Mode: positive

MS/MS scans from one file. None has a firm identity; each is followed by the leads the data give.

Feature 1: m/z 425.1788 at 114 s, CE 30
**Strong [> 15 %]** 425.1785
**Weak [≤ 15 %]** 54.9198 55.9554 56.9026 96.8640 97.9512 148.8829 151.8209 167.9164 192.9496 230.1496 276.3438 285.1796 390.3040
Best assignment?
The ion is C19H30NaO9+. Another ion of the same compound would help confirm this.

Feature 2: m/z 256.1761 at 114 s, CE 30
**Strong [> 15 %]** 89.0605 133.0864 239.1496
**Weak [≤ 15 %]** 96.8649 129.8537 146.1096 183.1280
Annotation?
[M+NH4]+ of C10H22O6, probably pentaethylene glycol, OCCOCCOCCOCCOCCO.
Candidates for C10H22O6 [M+NH4]+, with the chance of each: pentaethylene glycol, OCCOCCOCCOCCOCCO (0.88) | not listed (0.12)
Fragment ions: m/z 89.0605 C4H9O2+ (*CCOCCO) | m/z 133.0864 C6H13O3+ (*CCOCCOCCO) | m/z 239.1496 C10H23O6+

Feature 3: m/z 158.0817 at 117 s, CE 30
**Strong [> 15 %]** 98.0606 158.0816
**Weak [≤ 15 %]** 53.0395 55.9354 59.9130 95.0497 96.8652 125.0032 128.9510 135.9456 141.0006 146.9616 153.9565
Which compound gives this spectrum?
C7H12NO3+; most likely C7H11NO3 as [M+H]+. No structure assigned.
Fragment ions: m/z 53.0395 C4H5+ | m/z 95.0497 C6H7O+ | m/z 98.0606 C5H8NO+ | m/z 158.0816 precursor

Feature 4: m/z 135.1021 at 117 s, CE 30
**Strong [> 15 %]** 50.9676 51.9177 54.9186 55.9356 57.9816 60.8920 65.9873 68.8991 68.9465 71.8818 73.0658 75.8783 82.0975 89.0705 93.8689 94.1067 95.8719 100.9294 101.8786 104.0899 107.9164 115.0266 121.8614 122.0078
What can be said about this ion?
C6H15O3+; most likely C6H14O3 as [M+H]+. No structure assigned. Much of the strong signal is not assigned to this ion.

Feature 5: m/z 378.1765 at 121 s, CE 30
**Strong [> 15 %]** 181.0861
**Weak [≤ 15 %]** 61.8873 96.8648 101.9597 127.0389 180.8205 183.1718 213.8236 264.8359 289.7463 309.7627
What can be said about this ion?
Tentative composition C16H28NO9+.
Fragment ions: m/z 181.0861 C10H13O3+

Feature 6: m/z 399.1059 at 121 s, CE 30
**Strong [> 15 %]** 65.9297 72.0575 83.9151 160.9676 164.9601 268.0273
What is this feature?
Tentative composition C16H24KO9+. Another ion of the same compound would help confirm this. Much of the strong signal is not assigned to this ion.

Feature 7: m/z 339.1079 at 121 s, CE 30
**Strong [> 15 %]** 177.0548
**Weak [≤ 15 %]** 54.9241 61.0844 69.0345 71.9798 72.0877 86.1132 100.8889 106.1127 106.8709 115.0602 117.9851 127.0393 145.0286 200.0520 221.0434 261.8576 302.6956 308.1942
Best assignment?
Mass differences fit C6H10O5 to 177.0548. By mass alone: 69.0345 C4H5O+.

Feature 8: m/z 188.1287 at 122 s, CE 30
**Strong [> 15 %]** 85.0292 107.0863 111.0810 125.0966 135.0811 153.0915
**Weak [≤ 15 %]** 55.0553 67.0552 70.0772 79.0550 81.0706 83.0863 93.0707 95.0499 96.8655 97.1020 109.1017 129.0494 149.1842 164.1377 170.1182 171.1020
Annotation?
Tentative composition C9H18NO3+. This spectrum alone may not be enough to confirm it.
Candidates for C9H14O3 [M+NH4]+, with the chance of each: 5-(4-oxopentyl)oxolan-2-one, CC(=O)CCCC1CCC(=O)O1 (0.16) | 6-(3-oxobutyl)oxan-2-one, CC(=O)CCC1CCCC(=O)O1 (0.03) | not listed (0.81)
Fragment ions: m/z 67.0552 C5H7+ | m/z 79.0550 C6H7+ | m/z 81.0706 C6H9+ | m/z 83.0863 C6H11+ | m/z 85.0292 C4H5O2+ | m/z 93.0707 C7H9+ | m/z 95.0499 C6H7O+ | m/z 97.1020 C7H13+ | m/z 107.0863 C8H11+ | m/z 109.1017 C8H13+ | m/z 111.0810 C7H11O+ | m/z 125.0966 C8H13O+ | m/z 135.0811 C9H11O+ | m/z 153.0915 C9H13O2+ | m/z 171.1020 C9H15O3+

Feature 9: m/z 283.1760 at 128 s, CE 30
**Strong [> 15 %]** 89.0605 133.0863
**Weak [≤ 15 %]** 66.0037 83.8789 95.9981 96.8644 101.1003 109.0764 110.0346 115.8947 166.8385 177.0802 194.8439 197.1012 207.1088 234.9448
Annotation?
Tentatively Hexaethylene glycol, OCCOCCOCCOCCOCCOCCO (C12H26O7, [M+H]+).
Candidates for C12H26O7 [M+H]+, with the chance of each: Hexaethylene glycol, OCCOCCOCCOCCOCCOCCO (0.59) | not listed (0.41)
Fragment ions: m/z 89.0605 C4H9O2+ | m/z 133.0863 C6H13O3+

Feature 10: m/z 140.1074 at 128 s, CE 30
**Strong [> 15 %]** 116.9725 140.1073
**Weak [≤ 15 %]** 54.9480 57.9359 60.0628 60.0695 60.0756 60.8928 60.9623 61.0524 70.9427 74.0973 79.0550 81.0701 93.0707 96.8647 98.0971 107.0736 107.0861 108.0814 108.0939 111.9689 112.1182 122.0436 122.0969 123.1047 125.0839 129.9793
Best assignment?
The ion is C8H14NO+.

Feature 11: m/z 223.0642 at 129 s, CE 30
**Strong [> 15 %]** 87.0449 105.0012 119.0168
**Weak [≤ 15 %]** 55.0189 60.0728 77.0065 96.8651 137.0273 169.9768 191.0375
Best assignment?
Tentatively methyl 3-(3-methoxy-3-oxopropyl)sulfinylpropanoate, COC(=O)CCS(=O)CCC(=O)OC (C8H14O5S, [M+H]+).
Candidates for C8H14O5S [M+H]+, with the chance of each: methyl 3-(3-methoxy-3-oxopropyl)sulfinylpropanoate, COC(=O)CCS(=O)CCC(=O)OC (0.53) | not listed (0.47)
Fragment ions: m/z 55.0189 C3H3O+ | m/z 77.0065 C2H5OS+ | m/z 87.0449 C4H7O2+ | m/z 105.0012 C3H5O2S+ | m/z 119.0168 C4H7O2S+ | m/z 137.0273 C4H9O3S+

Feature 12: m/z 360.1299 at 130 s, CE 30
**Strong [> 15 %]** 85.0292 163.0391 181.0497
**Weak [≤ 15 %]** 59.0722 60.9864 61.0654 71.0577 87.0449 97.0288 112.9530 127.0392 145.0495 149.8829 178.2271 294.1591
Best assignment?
[M+NH4]+ of C15H18O9; probably Glucocaffeic acid, O=C(O)C=Cc1ccc(OC2OC(CO)C(O)C(O)C2O)c(O)c1 or a near isomer. Class: Organooxygen compounds.
Candidates for C15H18O9 [M+NH4]+, with the chance of each: Glucocaffeic acid, O=C(O)C=Cc1ccc(OC2OC(CO)C(O)C(O)C2O)c(O)c1 (0.22) | Caffeic acid 3-glucoside, O=C(O)C=Cc1ccc(O)c(OC2OC(CO)C(O)C(O)C2O)c1 (0.21) | Caffeic acid hexoside, O=C(C=Cc1ccc(O)c(O)c1)OC1OC(CO)C(O)C(O)C1O (0.11) | not listed (0.46)
Fragment ions: m/z 85.0292 C4H5O2+ | m/z 87.0449 C4H7O2+ | m/z 97.0288 C5H5O2+ | m/z 127.0392 C6H7O3+ | m/z 145.0495 C6H9O4+ | m/z 163.0391 C9H7O3+ | m/z 181.0497 C9H9O4+

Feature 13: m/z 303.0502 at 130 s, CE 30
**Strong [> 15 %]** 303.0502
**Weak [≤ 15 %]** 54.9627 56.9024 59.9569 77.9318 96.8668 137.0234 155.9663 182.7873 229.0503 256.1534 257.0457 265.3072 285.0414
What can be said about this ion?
The ion is C15H11O7+.

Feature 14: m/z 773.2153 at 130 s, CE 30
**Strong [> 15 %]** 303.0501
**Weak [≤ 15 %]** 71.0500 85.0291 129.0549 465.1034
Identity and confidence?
The ion is C33H41O21+.

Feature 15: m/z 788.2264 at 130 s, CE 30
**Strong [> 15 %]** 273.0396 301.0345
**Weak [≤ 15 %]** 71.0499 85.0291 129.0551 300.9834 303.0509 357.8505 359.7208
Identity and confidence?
C33H42NO21+; most likely C33H38O21 as [M+NH4]+. No structure assigned.

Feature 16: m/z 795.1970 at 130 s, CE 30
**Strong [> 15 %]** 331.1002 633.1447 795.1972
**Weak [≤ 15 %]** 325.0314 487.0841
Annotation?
C33H40NaO21+; most likely C33H40O21 as [M+Na]+. No structure assigned.
Candidates for C33H40O21 [M+Na]+, with the chance of each: quercetin 3-rutinoside-7-galactoside, CC1OC(OCC2OC(Oc3c(-c4ccc(O)c(O)c4)oc4cc(OC5OC(CO)C(O)C(O)C5O)cc(O)c4c3=O)C(O)C(O)C2O)C(O)C(O)C1O (0.15) | CC1OC(Oc2cc(O)c3c(=O)c(OC4OC(CO)C(O)C(O)C4O)c(-c4ccc(O)c(O)c4)oc3c2)C(O)C(O)C1OC1OC(CO)C(O)C(O)C1O (0.06) | not listed (0.79)
Fragment ions: m/z 633.1447 C27H30NaO16+ | m/z 795.1972 precursor

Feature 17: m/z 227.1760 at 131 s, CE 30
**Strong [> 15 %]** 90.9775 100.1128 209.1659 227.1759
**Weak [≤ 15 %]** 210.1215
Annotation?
Tentatively 1,8-diazacyclotetradecane-2,7-dione, O=C1CCCCC(=O)NCCCCCCN1 (C12H22N2O2, [M+H]+).
Candidates for C12H22N2O2 [M+H]+, with the chance of each: 1,8-diazacyclotetradecane-2,7-dione, O=C1CCCCC(=O)NCCCCCCN1 (0.65) | not listed (0.35)
Fragment ions: m/z 100.1128 C6H14N+ | m/z 209.1659 C12H21N2O+ | m/z 227.1759 precursor

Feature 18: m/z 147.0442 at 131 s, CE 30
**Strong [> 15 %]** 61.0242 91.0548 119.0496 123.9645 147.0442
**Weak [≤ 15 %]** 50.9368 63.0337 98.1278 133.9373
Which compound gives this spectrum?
Tentative composition C9H7O2+. This spectrum alone may not be enough to confirm it.
Fragment ions: m/z 91.0548 C7H7+ | m/z 119.0496 C8H7O+ | m/z 147.0442 precursor

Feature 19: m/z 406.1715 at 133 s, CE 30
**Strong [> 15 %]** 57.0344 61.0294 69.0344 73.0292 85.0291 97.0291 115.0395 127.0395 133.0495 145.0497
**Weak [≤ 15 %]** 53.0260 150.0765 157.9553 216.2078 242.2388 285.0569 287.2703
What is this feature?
Tentatively OC1COC(OCC2OC(Oc3ccccc3)C(O)C(O)C2O)C(O)C1O or a related isomer (C17H24O10, [M+NH4]+).
Candidates for C17H24O10 [M+NH4]+, with the chance of each: OC1COC(OCC2OC(Oc3ccccc3)C(O)C(O)C2O)C(O)C1O (0.52) | OCC1OC(Oc2ccccc2)C(O)C(O)C1OC1OCC(O)C(O)C1O (0.08) | OCC1OC(OCC2OC(Oc3ccccc3)C(O)C(O)C2O)C(O)C1O (0.06) | not listed (0.34)
Fragment ions: m/z 57.0344 C3H5O+ | m/z 61.0294 C2H5O2+ | m/z 69.0344 C4H5O+ | m/z 73.0292 C3H5O2+ | m/z 85.0291 C4H5O2+ | m/z 97.0291 C5H5O2+ | m/z 115.0395 C5H7O3+ | m/z 127.0395 C6H7O3+ | m/z 133.0495 C5H9O4+ | m/z 145.0497 C6H9O4+ | m/z 150.0765 C5H12NO4+
